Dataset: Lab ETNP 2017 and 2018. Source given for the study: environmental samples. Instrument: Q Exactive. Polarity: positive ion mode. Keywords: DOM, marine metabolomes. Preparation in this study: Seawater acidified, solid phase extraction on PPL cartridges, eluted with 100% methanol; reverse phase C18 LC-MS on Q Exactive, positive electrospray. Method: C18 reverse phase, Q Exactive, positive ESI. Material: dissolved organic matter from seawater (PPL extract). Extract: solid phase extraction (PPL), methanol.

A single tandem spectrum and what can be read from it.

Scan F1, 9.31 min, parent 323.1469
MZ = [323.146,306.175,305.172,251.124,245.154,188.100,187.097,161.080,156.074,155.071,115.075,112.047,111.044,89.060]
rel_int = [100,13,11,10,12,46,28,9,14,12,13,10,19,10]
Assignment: C15H24NaO6+; most likely C15H24O6 as [M+Na]+. No structure assigned. A better scan would help confirm this. Confidence 0.77.
Peak formulas, by exact mass: 89.060 = C4H9O2+; 111.044 = C6H7O2+; 115.075 = C6H11O2+; 155.071 = C8H11O3+ (C7H13NaO3 lost); 161.080 = C7H13O4+ (C8H11NaO2 lost); 187.097 = C9H15O4+ (C6H9NaO2 lost); 323.146 = C15H24NaO6+ (precursor)
